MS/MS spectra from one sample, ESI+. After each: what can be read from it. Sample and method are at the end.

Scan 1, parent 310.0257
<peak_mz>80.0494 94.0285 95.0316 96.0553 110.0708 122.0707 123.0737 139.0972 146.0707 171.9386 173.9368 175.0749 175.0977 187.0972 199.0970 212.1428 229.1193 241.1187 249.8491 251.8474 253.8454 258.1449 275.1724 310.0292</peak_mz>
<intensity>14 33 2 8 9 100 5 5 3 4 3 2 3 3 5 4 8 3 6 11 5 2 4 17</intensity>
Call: By mass alone: 96.0553 C4H6N3+, 94.0285 C5H4NO+, 80.0494 C5H6N+. Eluted at 307 s.

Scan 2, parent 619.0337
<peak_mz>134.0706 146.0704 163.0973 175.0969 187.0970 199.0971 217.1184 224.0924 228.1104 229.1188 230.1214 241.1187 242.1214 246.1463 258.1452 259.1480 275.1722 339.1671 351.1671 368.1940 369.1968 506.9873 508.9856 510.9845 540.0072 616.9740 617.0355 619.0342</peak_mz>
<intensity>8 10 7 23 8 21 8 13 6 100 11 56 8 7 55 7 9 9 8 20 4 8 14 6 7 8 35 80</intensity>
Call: By mass alone: 146.0704 C8H8N3+, 134.0706 C7H8N3+. Eluted at 316 s.

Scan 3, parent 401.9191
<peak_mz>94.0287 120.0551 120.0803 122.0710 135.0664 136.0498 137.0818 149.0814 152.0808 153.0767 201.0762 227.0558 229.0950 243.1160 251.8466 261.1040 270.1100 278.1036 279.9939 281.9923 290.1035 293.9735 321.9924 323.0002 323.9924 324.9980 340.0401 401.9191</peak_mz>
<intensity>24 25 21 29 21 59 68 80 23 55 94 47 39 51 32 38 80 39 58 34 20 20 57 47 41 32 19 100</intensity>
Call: C11H10Br2N5O2+; most likely C11H9Br2N5O2 as [M+H]+. No structure assigned. A better scan would help confirm this. Eluted at 309 s.
Possible structures for C11H9Br2N5O2 [M+H]+ (probability): 3-bromohymenialdisine, N=C1N=C(C2CCNC(=O)c3[nH]c(Br)c(Br)c32)C(=O)N1 (0.33) | other (0.67)

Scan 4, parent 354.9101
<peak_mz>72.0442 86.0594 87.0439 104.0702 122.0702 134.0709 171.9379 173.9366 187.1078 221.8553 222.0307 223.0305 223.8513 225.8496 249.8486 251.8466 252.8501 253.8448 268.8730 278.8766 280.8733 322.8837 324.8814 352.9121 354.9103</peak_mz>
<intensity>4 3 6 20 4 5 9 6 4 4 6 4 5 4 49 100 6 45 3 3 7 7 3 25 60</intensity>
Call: Reads as inorganic or metal-containing ion. Eluted at 314 s.

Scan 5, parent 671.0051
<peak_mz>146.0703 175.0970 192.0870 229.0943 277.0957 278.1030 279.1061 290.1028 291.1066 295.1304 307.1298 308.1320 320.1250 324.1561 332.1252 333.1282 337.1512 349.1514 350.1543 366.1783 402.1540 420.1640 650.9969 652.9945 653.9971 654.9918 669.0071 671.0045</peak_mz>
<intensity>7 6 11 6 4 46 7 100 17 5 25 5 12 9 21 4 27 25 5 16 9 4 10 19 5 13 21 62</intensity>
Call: Neutral losses: H2O to 652.9945. Eluted at 316 s.

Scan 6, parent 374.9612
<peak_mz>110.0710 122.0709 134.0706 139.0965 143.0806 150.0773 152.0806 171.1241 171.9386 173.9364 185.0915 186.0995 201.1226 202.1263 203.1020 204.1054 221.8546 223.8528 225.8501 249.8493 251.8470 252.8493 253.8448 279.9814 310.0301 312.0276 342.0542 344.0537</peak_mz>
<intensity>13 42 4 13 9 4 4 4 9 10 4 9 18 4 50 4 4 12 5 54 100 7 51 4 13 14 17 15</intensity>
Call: By mass alone: 143.0806 C6H11N2O2+, 122.0709 C6H8N3+, 110.0710 C5H8N3+. Eluted at 312 s.

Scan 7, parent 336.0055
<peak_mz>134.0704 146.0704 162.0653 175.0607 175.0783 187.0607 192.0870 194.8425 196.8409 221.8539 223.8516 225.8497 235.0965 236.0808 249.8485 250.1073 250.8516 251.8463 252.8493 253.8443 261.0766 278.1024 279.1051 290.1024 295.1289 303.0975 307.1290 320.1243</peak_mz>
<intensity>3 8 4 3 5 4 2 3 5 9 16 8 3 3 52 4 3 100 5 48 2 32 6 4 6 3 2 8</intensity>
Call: Reads as inorganic or metal-containing ion. A better scan would help confirm this. Eluted at 317 s.

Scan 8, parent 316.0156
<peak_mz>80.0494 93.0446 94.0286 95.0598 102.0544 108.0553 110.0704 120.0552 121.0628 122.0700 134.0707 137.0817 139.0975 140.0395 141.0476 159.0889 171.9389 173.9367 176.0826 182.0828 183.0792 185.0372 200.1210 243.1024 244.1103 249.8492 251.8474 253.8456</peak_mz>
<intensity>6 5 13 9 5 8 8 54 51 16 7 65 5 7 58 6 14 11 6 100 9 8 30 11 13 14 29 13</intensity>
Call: By mass alone: 110.0704 C5H8N3+, 108.0553 C5H6N3+, 102.0544 C4H8NO2+, 95.0598 C5H7N2+, 94.0286 C5H4NO+, 93.0446 C5H5N2+, 80.0494 C5H6N+. Eluted at 313 s.

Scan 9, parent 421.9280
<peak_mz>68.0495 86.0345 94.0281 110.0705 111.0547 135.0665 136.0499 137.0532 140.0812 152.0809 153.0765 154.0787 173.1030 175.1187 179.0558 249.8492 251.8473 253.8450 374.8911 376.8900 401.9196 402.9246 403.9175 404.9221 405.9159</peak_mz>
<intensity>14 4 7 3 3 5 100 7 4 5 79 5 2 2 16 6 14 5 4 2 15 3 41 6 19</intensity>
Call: Neutral losses: H2O to 403.9175. By mass alone: 68.0495 C4H6N+. Eluted at 306 s.

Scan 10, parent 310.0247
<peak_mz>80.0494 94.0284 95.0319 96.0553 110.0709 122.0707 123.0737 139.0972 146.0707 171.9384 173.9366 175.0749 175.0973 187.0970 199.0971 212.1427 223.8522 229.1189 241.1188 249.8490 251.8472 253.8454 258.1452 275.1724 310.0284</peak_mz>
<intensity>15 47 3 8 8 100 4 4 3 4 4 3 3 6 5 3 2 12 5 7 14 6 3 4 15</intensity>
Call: By mass alone: 96.0553 C4H6N3+, 94.0284 C5H4NO+, 80.0494 C5H6N+. Eluted at 309 s.

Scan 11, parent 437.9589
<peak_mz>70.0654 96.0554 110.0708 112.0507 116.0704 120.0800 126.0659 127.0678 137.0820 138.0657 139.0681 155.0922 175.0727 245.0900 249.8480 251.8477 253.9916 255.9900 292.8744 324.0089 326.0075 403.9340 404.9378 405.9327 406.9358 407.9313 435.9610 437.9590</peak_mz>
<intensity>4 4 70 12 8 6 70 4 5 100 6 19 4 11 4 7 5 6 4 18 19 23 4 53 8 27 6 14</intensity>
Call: Neutral losses: CH4O to 405.9327. By mass alone: 155.0922 C6H11N4O+, 138.0657 C6H8N3O+, 137.0820 C6H9N4+, 126.0659 C5H8N3O+, 120.0800 C8H10N+, 116.0704 C5H10NO2+, 110.0708 C5H8N3+. Possible markers: 110.0708 (histidine immonium). Eluted at 306 s.

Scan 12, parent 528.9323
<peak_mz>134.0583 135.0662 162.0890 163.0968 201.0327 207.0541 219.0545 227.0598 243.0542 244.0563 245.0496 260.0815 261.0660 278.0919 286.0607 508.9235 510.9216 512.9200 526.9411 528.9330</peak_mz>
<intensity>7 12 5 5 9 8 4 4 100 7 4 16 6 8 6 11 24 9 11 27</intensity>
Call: Neutral losses: H2O to 510.9216. By mass alone: 135.0662 C6H7N4+. Eluted at 308 s.

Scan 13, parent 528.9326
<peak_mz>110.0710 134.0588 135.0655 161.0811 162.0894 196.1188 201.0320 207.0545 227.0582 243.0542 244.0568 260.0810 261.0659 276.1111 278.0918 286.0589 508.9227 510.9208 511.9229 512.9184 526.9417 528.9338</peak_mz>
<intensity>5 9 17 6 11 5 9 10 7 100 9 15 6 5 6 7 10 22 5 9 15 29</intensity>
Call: Neutral losses: H2O to 510.9208. By mass alone: 110.0710 C5H8N3+. Eluted at 310 s.

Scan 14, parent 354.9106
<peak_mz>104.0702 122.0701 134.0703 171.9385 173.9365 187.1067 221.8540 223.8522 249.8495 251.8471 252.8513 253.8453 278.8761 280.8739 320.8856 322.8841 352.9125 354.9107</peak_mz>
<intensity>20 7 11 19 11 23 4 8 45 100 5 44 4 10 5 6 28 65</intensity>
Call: Reads as inorganic or metal-containing ion. Eluted at 311 s.

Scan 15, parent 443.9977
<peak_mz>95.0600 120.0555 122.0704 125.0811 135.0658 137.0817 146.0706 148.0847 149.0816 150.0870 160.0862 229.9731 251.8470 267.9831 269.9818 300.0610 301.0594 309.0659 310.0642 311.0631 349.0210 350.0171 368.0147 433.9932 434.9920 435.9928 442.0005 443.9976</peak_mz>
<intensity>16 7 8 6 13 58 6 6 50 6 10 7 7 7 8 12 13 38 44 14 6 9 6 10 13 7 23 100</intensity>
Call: By mass alone: 160.0862 C9H10N3+, 146.0706 C8H8N3+, 137.0817 C6H9N4+, 122.0704 C6H8N3+, 120.0555 C6H6N3+, 95.0600 C5H7N2+. Eluted at 309 s.

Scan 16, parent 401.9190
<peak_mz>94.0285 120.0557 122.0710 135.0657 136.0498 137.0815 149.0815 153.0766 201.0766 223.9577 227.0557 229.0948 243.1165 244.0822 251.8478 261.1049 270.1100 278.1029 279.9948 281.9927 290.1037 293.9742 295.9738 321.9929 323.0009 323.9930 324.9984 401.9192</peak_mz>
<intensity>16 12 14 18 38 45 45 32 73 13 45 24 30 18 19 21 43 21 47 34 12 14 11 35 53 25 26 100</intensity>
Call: C11H10Br2N5O2+; most likely C11H9Br2N5O2 as [M+H]+. No structure assigned. A better scan would help confirm this. Eluted at 307 s.
Possible structures for C11H9Br2N5O2 [M+H]+ (probability): 3-bromohymenialdisine, N=C1N=C(C2CCNC(=O)c3[nH]c(Br)c(Br)c32)C(=O)N1 (0.33) | other (0.67)

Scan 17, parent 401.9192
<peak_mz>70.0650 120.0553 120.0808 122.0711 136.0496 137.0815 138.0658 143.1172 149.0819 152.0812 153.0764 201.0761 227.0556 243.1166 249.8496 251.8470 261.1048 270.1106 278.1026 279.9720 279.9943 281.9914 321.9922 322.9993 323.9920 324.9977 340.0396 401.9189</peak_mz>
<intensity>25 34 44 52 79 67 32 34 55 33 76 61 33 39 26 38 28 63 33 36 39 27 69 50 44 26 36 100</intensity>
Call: C11H10Br2N5O2+; most likely C11H9Br2N5O2 as [M+H]+. No structure assigned. A better scan would help confirm this. Eluted at 311 s.
Possible structures for C11H9Br2N5O2 [M+H]+ (probability): 3-bromohymenialdisine, N=C1N=C(C2CCNC(=O)c3[nH]c(Br)c(Br)c32)C(=O)N1 (0.33) | other (0.67)

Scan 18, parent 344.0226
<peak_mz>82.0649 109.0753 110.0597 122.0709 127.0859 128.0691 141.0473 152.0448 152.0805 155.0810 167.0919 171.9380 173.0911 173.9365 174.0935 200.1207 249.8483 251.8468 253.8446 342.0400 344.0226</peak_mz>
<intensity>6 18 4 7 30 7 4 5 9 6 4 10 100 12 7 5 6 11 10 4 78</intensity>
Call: By mass alone: 122.0709 C6H8N3+, 109.0753 C6H9N2+, 82.0649 C5H8N+. Eluted at 318 s.

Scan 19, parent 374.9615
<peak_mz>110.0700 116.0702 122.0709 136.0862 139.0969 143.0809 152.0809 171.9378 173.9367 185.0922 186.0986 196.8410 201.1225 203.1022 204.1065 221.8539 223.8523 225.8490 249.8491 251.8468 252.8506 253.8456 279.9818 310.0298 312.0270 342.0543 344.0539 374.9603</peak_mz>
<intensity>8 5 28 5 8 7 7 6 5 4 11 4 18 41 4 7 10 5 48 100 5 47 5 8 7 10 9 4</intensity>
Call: By mass alone: 152.0809 C7H10N3O+, 143.0809 C6H11N2O2+, 139.0969 C6H11N4+, 122.0709 C6H8N3+. Eluted at 311 s.

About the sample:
Source: Stylissa (sponge)
Extract: dichloromethane-methanol (1:1)
Method: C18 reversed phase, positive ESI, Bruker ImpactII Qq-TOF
Setting: Guam
Material: frozen sponge tissue
Data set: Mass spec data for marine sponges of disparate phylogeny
Tags: Marine sponge, Natural products
